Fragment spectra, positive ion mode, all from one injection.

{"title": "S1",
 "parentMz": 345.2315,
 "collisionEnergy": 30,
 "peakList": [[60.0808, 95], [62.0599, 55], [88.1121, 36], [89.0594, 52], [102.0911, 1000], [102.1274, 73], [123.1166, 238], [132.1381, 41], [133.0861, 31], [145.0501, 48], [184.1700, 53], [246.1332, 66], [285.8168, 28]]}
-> Composition C14H34NO8+; not identified further. Likely class: Organooxygen compounds. The selected precursor is its M+1 isotope peak. The spectrum may be mixed. It comes off at 0.7 min.

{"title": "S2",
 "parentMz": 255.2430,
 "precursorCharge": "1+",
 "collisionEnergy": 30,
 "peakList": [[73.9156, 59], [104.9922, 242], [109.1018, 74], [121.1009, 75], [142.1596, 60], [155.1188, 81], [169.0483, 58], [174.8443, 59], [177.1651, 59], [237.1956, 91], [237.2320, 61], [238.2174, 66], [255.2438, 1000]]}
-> No confident formula. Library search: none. The spectrum may be mixed. It comes off at 0.7 min.

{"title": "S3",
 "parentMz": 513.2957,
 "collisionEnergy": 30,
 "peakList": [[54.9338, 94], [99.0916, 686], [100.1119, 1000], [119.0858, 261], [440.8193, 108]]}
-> Low-mass fragments fit 119.0858 C9H11+, 100.1119 C6H14N+, 99.0916 C5H11N2+. Tentative formulas, best first: C29H41N2O6+ (score 0.49, explains 79%). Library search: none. The spectrum may be mixed. It comes off at 0.8 min.

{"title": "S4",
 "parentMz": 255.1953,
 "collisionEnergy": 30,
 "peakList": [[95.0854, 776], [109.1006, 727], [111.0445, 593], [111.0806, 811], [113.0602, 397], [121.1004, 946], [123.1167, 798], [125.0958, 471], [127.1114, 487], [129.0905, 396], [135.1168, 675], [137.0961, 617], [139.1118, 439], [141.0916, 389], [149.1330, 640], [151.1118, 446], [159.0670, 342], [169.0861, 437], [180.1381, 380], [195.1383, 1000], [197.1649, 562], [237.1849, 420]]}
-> Ion C15H27O3+, likely [M+H]+ of C15H26O3; structure open. The spectrum may be mixed. It comes off at 0.8 min.
Peaks:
237.1849 C15H25O2+
195.1383 C12H19O2+
169.0861 C9H13O3+
151.1118 C10H15O+
149.1330 C11H17+
141.0916 C8H13O2+
139.1118 C9H15O+
137.0961 C9H13O+
135.1168 C10H15+
129.0905 C7H13O2+
127.1114 C8H15O+
125.0958 C8H13O+
123.1167 C9H15+
121.1004 C9H13+
113.0602 C6H9O2+
111.0806 C7H11O+
111.0445 C6H7O2+
109.1006 C8H13+
95.0854 C7H11+
Chance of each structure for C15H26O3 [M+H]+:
6-Acetoxydihydrotheaspirane, CC(=O)OC1(C)CCCC(C)(C)C12CCC(C)O2, p=46%
4-hydroxybut-2-enyl undec-10-enoate, C=CCCCCCCCCC(=O)OCC=CCO, p=4%
none of these, p=50%

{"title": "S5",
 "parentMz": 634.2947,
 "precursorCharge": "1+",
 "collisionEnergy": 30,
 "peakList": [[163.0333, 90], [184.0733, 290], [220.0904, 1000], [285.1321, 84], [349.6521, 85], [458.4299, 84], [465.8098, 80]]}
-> No confident formula. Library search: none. It comes off at 1.0 min.

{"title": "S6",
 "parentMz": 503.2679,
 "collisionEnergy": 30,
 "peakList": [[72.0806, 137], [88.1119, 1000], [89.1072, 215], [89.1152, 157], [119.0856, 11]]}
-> Low-mass fragments fit 89.1072 C4H13N2+, 88.1119 C5H14N+, 72.0806 C4H10N+. No confident formula. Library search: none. It comes off at 1.1 min.

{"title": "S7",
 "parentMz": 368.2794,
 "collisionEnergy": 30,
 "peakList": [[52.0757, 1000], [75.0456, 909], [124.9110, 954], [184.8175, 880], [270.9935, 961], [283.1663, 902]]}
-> Best ion formula, uncertain: C21H38NO4+. Much of the strong signal is not assigned to this ion. It comes off at 1.2 min.

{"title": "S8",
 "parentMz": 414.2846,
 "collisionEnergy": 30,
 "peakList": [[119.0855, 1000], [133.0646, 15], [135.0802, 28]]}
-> Best ion formula, uncertain: C22H40NO6+. It comes off at 1.2 min.
Peaks:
119.0855 C9H11+

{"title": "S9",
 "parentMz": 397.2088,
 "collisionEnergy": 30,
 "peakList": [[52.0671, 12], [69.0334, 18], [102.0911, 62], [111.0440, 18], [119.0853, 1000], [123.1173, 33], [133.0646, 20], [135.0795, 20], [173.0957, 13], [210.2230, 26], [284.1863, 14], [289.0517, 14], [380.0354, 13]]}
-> Low-mass fragments fit 119.0853 C9H11+, 102.0911 C5H12NO+. No confident formula. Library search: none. It comes off at 1.3 min.

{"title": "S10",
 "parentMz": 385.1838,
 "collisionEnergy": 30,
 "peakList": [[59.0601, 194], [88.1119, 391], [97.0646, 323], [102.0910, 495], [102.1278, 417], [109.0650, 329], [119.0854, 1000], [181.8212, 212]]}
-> Low-mass fragments fit 119.0854 C9H11+, 109.0650 C7H9O+, 102.1278 C6H16N+, 102.0910 C5H12NO+, 97.0646 C6H9O+, 88.1119 C5H14N+, 59.0601 C2H7N2+. No confident formula. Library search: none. The spectrum may be mixed. It comes off at 1.3 min.

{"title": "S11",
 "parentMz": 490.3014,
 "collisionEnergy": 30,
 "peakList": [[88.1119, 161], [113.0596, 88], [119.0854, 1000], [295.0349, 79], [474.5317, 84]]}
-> Tentative formulas, best first: C24H44NO9+ (score 0.54, explains 75%). Assuming C24H44NO9+: fragments: 119.0854 C9H11+, 113.0596 C6H9O2+. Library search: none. The spectrum may be mixed. It comes off at 1.5 min.

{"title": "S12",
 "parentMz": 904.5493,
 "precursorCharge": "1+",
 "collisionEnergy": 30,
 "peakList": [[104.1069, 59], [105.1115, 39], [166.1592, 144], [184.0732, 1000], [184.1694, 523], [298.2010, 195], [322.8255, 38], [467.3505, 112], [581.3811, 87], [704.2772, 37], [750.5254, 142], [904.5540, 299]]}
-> Low-mass fragments fit 166.1592 C11H20N+, 104.1069 C5H14NO+. No confident formula. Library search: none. It comes off at 1.8 min.

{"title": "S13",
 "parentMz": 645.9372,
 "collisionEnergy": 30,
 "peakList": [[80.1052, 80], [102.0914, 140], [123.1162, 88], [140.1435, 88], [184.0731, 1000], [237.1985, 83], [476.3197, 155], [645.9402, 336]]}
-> Low-mass fragments fit 140.1435 C9H18N+, 123.1162 C9H15+, 102.0914 C5H12NO+. No confident formula. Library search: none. It comes off at 2.3 min.

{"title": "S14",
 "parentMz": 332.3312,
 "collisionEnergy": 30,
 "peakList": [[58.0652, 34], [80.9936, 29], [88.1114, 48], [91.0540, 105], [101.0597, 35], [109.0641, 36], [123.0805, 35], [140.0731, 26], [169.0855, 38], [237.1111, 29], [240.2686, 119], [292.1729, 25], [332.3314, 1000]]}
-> [M]+ of C23H42N; probably Benzyl-dimethyl-tetradecylammonium, CCCCCCCCCCCCCC[N+](C)(C)Cc1ccccc1 or a near isomer. Likely class: Benzene and substituted derivatives. It comes off at 2.3 min.
Peaks:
332.3314 C23H42N+ (precursor)
240.2686 C16H34N+
91.0540 C7H7+
88.1114 C5H14N+
58.0652 C3H8N+
Chance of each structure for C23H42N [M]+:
Benzyl-dimethyl-tetradecylammonium, CCCCCCCCCCCCCC[N+](C)(C)Cc1ccccc1, p=44%
none of these, p=56%

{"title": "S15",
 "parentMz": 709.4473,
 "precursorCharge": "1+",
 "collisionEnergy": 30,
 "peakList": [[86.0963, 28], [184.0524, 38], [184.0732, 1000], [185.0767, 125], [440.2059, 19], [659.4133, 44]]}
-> Tentative formulas, best first: C38H67N2O6P2+ (score 0.23, explains 90%). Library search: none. It comes off at 3.3 min.

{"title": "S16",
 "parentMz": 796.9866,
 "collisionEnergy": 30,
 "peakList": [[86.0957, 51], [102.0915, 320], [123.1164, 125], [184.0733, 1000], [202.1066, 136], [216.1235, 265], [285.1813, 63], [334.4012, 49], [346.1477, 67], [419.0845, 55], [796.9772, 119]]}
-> Low-mass fragments fit 123.1164 C9H15+, 102.0915 C5H12NO+. No confident formula. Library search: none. It comes off at 3.4 min.

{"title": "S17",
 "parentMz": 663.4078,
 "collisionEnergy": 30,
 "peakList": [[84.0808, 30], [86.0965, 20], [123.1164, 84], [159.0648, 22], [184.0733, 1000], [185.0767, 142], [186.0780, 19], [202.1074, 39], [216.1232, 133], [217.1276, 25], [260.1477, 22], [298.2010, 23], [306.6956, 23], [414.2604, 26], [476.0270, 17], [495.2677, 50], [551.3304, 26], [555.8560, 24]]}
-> Likely the lipid PS 27:2 (C33H60NO10P, [M+H]+). The selected precursor is its M+1 isotope peak. The spectrum may be mixed. It comes off at 3.5 min.

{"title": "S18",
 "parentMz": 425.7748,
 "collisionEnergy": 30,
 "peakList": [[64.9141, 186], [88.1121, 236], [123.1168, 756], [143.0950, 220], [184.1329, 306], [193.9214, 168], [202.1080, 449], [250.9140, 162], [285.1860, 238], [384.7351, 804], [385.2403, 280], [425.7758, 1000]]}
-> Low-mass fragments fit 123.1168 C9H15+, 88.1121 C5H14N+. No confident formula. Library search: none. The spectrum may be mixed. It comes off at 3.5 min.

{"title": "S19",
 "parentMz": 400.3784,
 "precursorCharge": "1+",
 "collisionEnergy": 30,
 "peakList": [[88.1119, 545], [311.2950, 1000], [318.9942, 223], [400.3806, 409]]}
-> Composition C24H50NO3+; not identified further. The spectrum may be mixed. It comes off at 3.9 min.

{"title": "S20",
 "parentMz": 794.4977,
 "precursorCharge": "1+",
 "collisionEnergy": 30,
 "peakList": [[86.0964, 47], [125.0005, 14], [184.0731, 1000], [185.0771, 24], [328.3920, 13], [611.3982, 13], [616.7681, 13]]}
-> Likely the lipid PS 37:6 (C43H72NO10P, [M+H]+). It comes off at 3.9 min.
Peaks:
184.0731 C5H15NO4P+
86.0964 C5H12N+

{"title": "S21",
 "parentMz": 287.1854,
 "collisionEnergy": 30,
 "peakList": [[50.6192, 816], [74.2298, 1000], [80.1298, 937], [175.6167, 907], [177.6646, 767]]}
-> Best ion formula, uncertain: C15H27O5+. Another ion of the same compound would help confirm this. Much of the strong signal is not assigned to this ion. The spectrum may be mixed. It comes off at 4.6 min.

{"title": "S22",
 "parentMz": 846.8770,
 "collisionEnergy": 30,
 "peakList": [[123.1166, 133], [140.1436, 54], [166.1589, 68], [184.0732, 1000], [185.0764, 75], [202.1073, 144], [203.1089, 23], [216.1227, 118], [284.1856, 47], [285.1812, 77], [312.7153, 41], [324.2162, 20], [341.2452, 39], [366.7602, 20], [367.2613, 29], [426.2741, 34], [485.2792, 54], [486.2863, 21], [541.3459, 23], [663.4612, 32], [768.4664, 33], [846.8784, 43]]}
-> Low-mass fragments fit 166.1589 C11H20N+, 140.1436 C9H18N+, 123.1166 C9H15+. No confident formula. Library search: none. The spectrum may be mixed. It comes off at 4.8 min.

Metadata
MS platform: Thermo Orbitrap ID-X Tribrid
Study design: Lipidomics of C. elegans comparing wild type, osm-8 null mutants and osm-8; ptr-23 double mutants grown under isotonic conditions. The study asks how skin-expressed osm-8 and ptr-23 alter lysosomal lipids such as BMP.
Method: positive mode lipidomics, C18
Run type: pooled QC
This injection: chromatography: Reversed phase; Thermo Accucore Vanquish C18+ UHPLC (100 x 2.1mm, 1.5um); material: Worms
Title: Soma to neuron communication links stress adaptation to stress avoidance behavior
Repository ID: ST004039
